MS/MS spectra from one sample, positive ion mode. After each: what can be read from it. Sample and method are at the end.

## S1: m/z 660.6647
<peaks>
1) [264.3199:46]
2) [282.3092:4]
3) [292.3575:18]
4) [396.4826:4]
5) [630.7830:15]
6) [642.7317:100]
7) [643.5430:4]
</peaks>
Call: Ion formula probably C44H86NO2+. This scan alone may not settle the call. Some main peaks are unassigned, so the spectrum may be mixed. Retention 4031 s.

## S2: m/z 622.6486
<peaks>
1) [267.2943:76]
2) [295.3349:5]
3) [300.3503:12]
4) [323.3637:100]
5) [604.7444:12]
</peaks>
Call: Ion formula probably C41H84NO2+. This scan alone may not settle the call. Retention 4068 s.

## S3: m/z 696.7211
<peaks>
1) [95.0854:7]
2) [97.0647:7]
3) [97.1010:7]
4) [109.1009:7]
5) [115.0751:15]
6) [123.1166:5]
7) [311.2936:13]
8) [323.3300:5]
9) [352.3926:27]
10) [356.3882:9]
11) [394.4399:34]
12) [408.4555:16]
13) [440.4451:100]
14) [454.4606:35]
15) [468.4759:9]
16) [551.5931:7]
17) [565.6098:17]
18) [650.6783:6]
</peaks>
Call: Small ions: 123.1166 C9H15+, 109.1009 C8H13+, 97.1010 C7H13+, 95.0854 C7H11+. Tentative formulas, best first: C45H94NO3+ 0.30. Retention 4074 s.

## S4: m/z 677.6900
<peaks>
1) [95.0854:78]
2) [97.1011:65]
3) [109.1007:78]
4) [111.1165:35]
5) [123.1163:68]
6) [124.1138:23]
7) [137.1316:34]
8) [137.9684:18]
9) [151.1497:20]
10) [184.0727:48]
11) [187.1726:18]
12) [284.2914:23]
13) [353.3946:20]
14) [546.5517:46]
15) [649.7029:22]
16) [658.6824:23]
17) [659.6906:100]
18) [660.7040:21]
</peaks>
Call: Small ions: 137.1316 C10H17+, 123.1163 C9H15+, 111.1165 C8H15+, 109.1007 C8H13+, 97.1011 C7H13+, 95.0854 C7H11+. Retention 4027 s.

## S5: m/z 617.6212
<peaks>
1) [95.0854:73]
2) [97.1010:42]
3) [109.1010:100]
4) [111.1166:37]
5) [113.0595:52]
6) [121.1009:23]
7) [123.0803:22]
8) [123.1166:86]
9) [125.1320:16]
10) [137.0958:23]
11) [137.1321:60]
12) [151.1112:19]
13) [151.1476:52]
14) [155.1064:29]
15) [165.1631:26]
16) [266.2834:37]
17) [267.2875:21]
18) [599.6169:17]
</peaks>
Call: Tentative formulas, best first: C42H81O2+ 0.55. Assuming C42H81O2+: fragments: 165.1631 C12H21+, 155.1064 C9H15O2+, 151.1476 C11H19+, 151.1112 C10H15O+, 137.1321 C10H17+, 137.0958 C9H13O+, 125.1320 C9H17+, 123.1166 C9H15+, 123.0803 C8H11O+, 121.1009 C9H13+, 113.0595 C6H9O2+, 111.1166 C8H15+, 109.1010 C8H13+, 97.1010 C7H13+, 95.0854 C7H11+. Retention 3994 s.

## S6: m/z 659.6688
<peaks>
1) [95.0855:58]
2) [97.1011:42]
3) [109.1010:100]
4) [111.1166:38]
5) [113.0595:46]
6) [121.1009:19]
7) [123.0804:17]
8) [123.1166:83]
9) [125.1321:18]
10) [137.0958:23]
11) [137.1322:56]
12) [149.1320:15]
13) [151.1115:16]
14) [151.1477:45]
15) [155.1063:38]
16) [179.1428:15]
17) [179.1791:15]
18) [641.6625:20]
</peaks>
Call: Tentative formulas, best first: C45H87O2+ 0.76. Assuming C45H87O2+: assigned ions: 179.1791 C13H23+, 179.1428 C12H19O+, 155.1063 C9H15O2+, 151.1477 C11H19+, 151.1115 C10H15O+, 149.1320 C11H17+, 137.1322 C10H17+, 137.0958 C9H13O+, 125.1321 C9H17+, 123.1166 C9H15+, 123.0804 C8H11O+, 121.1009 C9H13+, 113.0595 C6H9O2+, 111.1166 C8H15+, 109.1010 C8H13+, 97.1011 C7H13+, 95.0855 C7H11+. Retention 4062 s.

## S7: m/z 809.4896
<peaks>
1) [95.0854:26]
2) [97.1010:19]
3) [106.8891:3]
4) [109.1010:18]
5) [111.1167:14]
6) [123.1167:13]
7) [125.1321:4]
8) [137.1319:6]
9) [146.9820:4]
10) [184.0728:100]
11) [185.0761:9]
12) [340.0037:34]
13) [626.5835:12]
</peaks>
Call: Small ions: 137.1319 C10H17+, 123.1167 C9H15+, 111.1167 C8H15+, 109.1010 C8H13+, 97.1010 C7H13+, 95.0854 C7H11+. Retention 4042 s.

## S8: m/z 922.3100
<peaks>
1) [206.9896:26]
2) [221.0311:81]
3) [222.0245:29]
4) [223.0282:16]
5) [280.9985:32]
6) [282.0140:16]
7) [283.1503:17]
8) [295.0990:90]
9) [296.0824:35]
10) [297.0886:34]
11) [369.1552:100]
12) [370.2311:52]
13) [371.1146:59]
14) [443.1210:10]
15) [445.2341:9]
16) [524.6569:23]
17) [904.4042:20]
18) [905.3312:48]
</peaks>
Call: Reads as siloxane background ion. This scan alone may not settle the call. Retention 4043 s.

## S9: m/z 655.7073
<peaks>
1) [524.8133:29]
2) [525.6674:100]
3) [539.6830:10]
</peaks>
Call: Reads as inorganic or metal-containing ion. Retention 4054 s.

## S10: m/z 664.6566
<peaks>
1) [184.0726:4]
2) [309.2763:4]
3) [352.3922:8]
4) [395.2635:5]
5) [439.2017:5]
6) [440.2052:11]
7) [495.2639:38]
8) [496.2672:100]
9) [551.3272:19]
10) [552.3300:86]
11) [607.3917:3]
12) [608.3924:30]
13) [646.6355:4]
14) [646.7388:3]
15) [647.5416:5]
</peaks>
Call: Ion formula probably C43H86NO3+. Some main peaks are unassigned, so the spectrum may be mixed. Retention 4002 s.

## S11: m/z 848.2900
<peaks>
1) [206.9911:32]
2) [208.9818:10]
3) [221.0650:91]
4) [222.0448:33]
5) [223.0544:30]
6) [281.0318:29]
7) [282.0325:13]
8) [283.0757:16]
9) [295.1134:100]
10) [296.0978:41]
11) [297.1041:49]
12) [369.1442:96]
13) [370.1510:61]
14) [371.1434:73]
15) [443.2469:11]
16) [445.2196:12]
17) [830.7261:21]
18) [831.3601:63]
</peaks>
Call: Reads as siloxane background ion. This scan alone may not settle the call. Retention 3985 s.

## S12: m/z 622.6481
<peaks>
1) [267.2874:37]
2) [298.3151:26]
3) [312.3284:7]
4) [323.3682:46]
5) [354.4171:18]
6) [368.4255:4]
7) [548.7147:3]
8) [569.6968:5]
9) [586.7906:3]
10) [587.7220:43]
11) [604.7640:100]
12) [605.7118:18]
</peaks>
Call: Ion formula probably C41H84NO2+. This scan alone may not settle the call. Retention 4007 s.

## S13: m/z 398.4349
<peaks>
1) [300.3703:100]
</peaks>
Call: Ion formula probably C26H56NO+. Some main peaks are unassigned, so the spectrum may be mixed. Retention 4037 s.

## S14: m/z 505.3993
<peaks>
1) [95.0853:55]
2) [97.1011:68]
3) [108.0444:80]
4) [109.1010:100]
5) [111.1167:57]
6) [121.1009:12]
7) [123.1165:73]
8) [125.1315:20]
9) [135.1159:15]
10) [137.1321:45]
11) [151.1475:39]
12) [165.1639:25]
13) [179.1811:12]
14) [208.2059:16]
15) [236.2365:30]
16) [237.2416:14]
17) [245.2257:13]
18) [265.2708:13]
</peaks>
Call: Tentative formulas, best first: C30H53N2O4+ 0.65. Top candidate: [M+H]+ of C30H52N2O4. Assuming C30H53N2O4+: main product ions: 245.2257 C18H29+, 236.2365 C16H30N+, 208.2059 C14H26N+, 165.1639 C12H21+, 151.1475 C11H19+, 137.1321 C10H17+, 135.1159 C10H15+, 125.1315 C9H17+, 123.1165 C9H15+, 121.1009 C9H13+, 111.1167 C8H15+, 109.1010 C8H13+, 108.0444 C6H6NO+, 97.1011 C7H13+, 95.0853 C7H11+. Retention 4070 s.

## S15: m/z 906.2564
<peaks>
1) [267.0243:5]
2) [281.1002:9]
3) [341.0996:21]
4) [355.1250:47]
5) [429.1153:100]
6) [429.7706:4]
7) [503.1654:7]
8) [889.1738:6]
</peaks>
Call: Reads as siloxane background ion. This scan alone may not settle the call. Retention 3979 s.

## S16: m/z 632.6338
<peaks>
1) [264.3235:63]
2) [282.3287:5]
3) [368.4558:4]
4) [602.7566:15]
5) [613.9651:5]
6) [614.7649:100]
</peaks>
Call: Ion formula C42H82NO2+; adduct and structure open. This scan alone may not settle the call. Some main peaks are unassigned, so the spectrum may be mixed. Retention 4011 s.

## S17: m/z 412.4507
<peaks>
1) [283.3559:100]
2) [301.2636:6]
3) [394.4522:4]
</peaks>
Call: Ion formula C27H58NO+; adduct and structure open. This scan alone may not settle the call. Some main peaks are unassigned, so the spectrum may be mixed. Retention 4005 s.

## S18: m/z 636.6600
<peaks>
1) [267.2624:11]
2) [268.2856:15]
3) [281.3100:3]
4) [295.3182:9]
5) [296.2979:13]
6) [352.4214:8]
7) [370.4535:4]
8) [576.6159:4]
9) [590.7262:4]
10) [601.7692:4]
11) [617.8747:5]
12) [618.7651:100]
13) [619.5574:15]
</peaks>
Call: Ion formula C42H86NO2+; adduct and structure open. This scan alone may not settle the call. Retention 4016 s.

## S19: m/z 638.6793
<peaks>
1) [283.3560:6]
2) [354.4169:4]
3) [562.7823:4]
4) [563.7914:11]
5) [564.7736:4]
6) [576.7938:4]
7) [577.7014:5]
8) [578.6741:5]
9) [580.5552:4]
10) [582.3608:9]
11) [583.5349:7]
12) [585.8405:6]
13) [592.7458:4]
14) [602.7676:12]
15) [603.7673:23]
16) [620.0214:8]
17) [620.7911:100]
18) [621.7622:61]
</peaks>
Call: Ion formula probably C42H88NO2+. This scan alone may not settle the call. Retention 4015 s.

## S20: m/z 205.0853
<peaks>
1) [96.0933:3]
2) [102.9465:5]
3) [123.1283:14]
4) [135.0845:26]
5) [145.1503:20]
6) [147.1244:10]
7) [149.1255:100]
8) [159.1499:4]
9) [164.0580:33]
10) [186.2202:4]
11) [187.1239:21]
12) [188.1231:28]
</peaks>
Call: Ion formula C12H13O3+; adduct and structure open. This scan alone may not settle the call. Some main peaks are unassigned, so the spectrum may be mixed. Retention 4060 s.

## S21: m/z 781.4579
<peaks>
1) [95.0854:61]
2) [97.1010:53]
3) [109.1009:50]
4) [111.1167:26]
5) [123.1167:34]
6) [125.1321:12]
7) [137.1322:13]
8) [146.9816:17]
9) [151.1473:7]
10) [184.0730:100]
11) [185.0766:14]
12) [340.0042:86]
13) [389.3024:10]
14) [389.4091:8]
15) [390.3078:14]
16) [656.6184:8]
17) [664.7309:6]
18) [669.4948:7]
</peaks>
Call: Small ions: 151.1473 C11H19+, 137.1322 C10H17+, 125.1321 C9H17+, 123.1167 C9H15+, 111.1167 C8H15+, 109.1009 C8H13+, 97.1010 C7H13+, 95.0854 C7H11+. Retention 4025 s.

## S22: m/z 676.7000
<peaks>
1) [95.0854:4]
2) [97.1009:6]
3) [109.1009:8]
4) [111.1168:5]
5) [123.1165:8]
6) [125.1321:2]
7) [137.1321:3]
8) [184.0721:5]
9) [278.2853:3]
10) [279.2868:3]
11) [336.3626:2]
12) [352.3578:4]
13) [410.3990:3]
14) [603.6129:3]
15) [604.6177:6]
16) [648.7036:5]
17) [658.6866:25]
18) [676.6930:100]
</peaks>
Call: Precursor loses H2O to 658.6866, CO to 648.7036. Small ions: 137.1321 C10H17+, 125.1321 C9H17+, 123.1165 C9H15+, 111.1168 C8H15+, 109.1009 C8H13+, 97.1009 C7H13+, 95.0854 C7H11+. Retention 4073 s.

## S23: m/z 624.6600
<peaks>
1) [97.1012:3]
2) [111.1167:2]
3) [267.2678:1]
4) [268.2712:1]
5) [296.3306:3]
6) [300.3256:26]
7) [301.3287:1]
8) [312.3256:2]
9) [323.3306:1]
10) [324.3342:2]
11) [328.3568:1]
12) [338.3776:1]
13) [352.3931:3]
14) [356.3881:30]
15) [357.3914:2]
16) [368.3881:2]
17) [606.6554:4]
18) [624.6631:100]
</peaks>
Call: Small ions: 111.1167 C8H15+, 97.1012 C7H13+. Retention 3972 s.

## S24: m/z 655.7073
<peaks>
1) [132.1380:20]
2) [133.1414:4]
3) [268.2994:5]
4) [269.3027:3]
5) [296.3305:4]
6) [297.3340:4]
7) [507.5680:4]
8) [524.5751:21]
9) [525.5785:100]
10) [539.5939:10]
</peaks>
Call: Reads as inorganic or metal-containing ion. Retention 4053 s.

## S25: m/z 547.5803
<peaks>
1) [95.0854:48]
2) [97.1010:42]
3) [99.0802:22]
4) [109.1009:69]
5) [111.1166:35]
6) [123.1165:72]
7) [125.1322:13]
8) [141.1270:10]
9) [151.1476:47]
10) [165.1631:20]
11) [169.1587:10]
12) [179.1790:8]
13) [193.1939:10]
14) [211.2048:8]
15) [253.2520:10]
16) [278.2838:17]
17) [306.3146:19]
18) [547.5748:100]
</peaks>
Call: Tentative formulas, best first: C38H75O+ 0.60. Top candidate: [M+H]+ of C38H74O. Assuming C38H75O+: peaks explained: 253.2520 C17H33O+, 211.2048 C14H27O+, 193.1939 C14H25+, 179.1790 C13H23+, 169.1587 C11H21O+, 165.1631 C12H21+, 151.1476 C11H19+, 141.1270 C9H17O+, 125.1322 C9H17+, 123.1165 C9H15+, 111.1166 C8H15+, 109.1009 C8H13+, 99.0802 C6H11O+, 97.1010 C7H13+, 95.0854 C7H11+. Retention 4053 s.

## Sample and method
Organism or sample type: Homo sapiens
Acquired on: LTQ Orbitrap Velos
This injection: material: primary lung fibroblasts; treatment: icMERS-CoV infection; time: 24 h; method: lipidomics LC-MS/MS, HSST3 column, positive mode
Project: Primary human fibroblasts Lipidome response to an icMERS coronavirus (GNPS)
